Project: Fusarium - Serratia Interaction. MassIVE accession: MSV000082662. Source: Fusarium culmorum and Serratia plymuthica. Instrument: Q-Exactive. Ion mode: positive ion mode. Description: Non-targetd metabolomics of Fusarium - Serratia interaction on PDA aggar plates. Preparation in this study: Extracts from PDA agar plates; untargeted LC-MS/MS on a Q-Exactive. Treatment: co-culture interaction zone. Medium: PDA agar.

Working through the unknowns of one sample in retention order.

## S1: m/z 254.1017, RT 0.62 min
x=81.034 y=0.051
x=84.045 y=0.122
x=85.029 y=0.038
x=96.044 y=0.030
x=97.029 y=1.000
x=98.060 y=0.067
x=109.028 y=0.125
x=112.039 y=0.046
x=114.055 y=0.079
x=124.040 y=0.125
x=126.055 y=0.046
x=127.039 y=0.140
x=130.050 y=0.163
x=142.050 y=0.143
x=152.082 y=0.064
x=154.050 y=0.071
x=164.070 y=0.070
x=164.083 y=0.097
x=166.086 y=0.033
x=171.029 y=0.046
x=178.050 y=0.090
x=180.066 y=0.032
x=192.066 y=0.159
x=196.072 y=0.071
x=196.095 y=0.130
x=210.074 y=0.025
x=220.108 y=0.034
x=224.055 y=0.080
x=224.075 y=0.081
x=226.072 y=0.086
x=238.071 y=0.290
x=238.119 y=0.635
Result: Peaks explained: 238.071 C11H12NO5+, 192.066 C10H10NO3+, 130.050 C5H8NO3+, 97.029 C5H5O2+. Best ion formula, uncertain: C12H16NO5+.

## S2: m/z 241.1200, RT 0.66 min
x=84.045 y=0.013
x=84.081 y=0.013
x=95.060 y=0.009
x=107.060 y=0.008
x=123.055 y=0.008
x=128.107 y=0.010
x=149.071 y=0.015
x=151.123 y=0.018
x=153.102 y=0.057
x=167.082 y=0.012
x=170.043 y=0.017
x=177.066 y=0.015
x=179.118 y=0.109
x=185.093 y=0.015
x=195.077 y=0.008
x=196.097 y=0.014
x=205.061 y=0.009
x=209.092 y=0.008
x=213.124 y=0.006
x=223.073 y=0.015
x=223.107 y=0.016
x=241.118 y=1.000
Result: Ion C11H17N2O4+, likely [M+H]+ of C11H16N2O4; structure open.

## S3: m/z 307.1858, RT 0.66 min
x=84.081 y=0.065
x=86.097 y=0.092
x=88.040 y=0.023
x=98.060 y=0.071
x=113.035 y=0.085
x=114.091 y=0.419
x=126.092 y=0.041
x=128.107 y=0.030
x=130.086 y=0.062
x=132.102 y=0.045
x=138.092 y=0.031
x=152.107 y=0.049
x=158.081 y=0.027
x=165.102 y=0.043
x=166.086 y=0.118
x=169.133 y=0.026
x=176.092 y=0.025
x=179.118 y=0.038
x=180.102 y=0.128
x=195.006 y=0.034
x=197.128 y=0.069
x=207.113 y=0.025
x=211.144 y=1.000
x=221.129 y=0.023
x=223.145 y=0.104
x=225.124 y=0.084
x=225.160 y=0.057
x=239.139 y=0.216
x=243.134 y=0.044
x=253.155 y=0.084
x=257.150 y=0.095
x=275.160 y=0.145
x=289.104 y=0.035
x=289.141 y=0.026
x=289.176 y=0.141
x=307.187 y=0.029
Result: Neutral losses: H2O to 289.176, CH4O to 275.160. Ion C13H27N2O6+, likely [M+H]+ of C13H26N2O6; structure open. This scan alone may not settle the call.
Possible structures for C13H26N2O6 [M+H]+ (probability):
0.14 CC(=O)NCCCCCNCC(=O)C(O)C(O)C(O)CO (in silico)
0.86 not listed

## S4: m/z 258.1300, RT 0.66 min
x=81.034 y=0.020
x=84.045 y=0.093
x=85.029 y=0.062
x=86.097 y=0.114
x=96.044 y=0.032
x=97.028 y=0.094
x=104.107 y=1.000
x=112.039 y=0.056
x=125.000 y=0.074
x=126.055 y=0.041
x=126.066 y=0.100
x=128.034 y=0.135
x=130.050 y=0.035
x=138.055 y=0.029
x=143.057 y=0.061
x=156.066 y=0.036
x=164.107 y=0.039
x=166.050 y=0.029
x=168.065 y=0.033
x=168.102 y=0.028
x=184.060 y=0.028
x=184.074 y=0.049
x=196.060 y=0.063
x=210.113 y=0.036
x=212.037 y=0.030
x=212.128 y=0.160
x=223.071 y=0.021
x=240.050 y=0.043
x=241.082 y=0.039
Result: By mass alone: 104.107 C5H14NO+, 86.097 C5H12N+. Often a marker: 104.107 (choline); isomers are possible.

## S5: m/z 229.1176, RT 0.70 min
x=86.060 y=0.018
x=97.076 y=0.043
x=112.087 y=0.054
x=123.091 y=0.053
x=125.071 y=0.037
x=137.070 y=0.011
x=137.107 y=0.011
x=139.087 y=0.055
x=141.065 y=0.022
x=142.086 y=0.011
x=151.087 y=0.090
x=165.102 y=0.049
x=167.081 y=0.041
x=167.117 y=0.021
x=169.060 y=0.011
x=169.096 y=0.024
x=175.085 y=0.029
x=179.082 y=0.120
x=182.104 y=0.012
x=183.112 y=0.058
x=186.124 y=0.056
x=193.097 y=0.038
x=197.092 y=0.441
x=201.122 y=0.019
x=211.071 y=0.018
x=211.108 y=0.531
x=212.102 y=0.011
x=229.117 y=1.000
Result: Neutral losses: H2O to 211.108, CH4O to 197.092, CH2O2 to 183.112. Ion C10H17N2O4+, likely [M+H]+ of C10H16N2O4; structure open.

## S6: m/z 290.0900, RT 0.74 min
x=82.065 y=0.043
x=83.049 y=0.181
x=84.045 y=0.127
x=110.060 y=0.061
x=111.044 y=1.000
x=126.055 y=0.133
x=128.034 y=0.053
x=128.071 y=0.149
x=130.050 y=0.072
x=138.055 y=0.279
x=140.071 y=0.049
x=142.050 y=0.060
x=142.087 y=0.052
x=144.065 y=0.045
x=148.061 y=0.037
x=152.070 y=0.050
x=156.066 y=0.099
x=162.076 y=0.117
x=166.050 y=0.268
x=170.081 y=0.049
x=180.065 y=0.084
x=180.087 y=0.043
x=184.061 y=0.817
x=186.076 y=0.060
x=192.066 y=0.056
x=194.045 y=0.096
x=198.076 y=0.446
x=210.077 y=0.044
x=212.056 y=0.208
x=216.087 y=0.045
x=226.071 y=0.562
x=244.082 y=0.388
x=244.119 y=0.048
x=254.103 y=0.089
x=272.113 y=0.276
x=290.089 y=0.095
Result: Peaks explained: 244.082 C10H14NO6+, 226.071 C10H12NO5+, 198.076 C9H12NO4+, 184.061 C8H10NO4+, 138.055 C7H8NO2+, 111.044 C6H7O2+. Best ion formula, uncertain: C11H16NO8+.

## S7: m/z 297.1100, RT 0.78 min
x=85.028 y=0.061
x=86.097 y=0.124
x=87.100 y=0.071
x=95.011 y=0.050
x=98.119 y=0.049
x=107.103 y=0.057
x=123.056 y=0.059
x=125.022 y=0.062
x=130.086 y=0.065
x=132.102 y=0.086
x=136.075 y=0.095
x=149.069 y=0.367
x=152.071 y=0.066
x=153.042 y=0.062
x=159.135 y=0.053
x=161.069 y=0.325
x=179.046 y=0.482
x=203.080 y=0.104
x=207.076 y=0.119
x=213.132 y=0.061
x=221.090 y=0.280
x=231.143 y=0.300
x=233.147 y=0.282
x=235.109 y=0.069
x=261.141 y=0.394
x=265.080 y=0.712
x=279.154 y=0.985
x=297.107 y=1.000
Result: By mass alone: 152.071 C8H10NO2+, 86.097 C5H12N+, 85.028 C4H5O2+.

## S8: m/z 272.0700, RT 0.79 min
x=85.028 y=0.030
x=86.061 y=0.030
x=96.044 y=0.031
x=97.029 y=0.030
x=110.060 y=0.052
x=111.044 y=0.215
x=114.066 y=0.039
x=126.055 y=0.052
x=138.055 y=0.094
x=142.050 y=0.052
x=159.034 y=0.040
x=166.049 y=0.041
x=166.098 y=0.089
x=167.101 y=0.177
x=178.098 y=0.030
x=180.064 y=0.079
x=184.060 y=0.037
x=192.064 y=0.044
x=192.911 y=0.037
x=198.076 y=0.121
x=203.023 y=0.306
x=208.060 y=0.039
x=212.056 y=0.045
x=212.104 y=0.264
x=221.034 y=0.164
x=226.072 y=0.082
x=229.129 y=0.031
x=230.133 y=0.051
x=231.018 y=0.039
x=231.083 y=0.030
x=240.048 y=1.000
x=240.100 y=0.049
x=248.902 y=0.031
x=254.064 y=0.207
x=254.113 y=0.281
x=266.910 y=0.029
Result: By mass alone: 142.050 C6H8NO3+, 138.055 C7H8NO2+, 126.055 C6H8NO2+.

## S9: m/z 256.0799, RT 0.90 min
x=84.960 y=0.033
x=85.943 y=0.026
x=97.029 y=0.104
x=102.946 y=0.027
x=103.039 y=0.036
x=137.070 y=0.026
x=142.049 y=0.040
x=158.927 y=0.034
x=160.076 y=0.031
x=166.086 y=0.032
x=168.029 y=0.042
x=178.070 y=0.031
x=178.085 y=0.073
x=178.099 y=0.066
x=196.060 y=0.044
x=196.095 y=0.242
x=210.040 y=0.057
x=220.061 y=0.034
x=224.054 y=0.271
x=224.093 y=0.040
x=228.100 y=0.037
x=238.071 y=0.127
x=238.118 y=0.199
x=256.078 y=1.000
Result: Neutral losses: CH4O to 224.054, C2H4O2 to 196.060. Best ion formula, uncertain: C9H15NNaO6+. This ion alone may not settle the call.

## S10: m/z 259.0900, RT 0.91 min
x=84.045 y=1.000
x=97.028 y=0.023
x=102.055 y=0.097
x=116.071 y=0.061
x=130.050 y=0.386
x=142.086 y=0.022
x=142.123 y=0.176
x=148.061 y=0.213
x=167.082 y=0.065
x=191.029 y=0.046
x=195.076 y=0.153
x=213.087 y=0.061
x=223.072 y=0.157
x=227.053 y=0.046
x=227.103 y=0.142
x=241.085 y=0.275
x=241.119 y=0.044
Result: Best ion formula, uncertain: C10H15N2O6+.
Possible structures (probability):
0.18 .gamma.-Glutamyl-L-glutamic Acid, NC(CCC(=O)NC(CCC(=O)O)C(=O)O)C(=O)O as [M+H-H2O]+
0.12 O=C(O)CCC1N=C(O)C(CCC(=O)O)N=C1O as [M+H]+
0.07 PyroGlu-Glu, O=C(O)CCC(NC(=O)C1CCC(=O)N1)C(=O)O as [M+H]+
0.63 not listed

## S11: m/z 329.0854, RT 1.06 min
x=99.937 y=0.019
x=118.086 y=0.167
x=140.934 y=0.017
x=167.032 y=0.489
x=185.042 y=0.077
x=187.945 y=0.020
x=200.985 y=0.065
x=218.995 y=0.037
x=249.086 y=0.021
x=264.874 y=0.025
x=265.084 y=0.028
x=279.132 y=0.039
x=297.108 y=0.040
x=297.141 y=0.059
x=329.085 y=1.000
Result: Neutral losses: C6H10O5 to 167.032. Ion C12H18NaO9+, likely [M+Na]+ of C12H18O9; structure open. This scan alone may not settle the call.
Possible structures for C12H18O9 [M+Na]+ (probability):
0.09 Penicitriketo, CC(=O)C1(O)C=C(OC2OC(CO)C(O)C(O)C2O)CO1
0.05 CC1OC(CO)=C(OC2OC(CO)C(O)C(O)C2O)C1=O
0.04 CC1=C(OC2OC(CO)C(O)C(O)C2O)C(=O)C(O)CO1 (in silico)
0.82 not listed

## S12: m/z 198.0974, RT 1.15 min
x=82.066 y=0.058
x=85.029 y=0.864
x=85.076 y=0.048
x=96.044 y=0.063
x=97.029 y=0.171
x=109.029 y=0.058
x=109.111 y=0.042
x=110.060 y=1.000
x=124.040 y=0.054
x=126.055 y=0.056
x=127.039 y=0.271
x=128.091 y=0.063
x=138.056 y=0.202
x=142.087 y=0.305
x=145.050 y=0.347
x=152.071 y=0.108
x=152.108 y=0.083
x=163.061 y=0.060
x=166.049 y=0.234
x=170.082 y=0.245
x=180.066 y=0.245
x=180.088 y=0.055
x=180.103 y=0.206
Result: Ion formula C6H16NO6+; adduct and structure open.

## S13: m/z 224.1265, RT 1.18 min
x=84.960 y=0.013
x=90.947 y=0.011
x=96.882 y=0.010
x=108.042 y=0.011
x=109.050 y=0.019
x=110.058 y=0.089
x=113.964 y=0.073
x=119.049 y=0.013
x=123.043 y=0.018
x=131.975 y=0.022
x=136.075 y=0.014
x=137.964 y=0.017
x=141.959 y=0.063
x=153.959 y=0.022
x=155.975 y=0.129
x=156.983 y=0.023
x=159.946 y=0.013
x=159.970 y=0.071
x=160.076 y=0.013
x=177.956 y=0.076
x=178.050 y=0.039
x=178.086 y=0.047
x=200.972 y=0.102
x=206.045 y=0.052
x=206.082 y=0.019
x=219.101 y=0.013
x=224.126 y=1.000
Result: Best ion formula, uncertain: C10H19NNaO3+. This ion alone may not settle the call.

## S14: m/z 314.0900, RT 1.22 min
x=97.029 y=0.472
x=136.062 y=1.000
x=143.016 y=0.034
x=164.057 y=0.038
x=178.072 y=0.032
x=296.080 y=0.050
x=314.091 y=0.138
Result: Best ion formula, uncertain: C14H12N5O4+.

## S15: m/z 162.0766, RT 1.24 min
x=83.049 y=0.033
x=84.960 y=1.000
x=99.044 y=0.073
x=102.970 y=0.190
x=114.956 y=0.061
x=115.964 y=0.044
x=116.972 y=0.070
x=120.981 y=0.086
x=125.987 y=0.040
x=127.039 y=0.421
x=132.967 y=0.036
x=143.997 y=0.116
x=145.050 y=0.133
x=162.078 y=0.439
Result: Neutral losses: NH3 to 145.050, H2O + NH3 to 127.039. Peaks explained: 145.050 C6H9O4+, 127.039 C6H7O3+, 99.044 C5H7O2+. Ion C6H12NO4+, likely [M+NH4]+ of C6H8O4; structure open. Some main peaks are unassigned, so the spectrum may be mixed.

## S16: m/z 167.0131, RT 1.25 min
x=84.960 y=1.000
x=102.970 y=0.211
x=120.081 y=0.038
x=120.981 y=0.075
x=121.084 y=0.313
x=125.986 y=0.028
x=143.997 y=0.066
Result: Reads as inorganic or metal-containing ion. This scan alone may not settle the call.
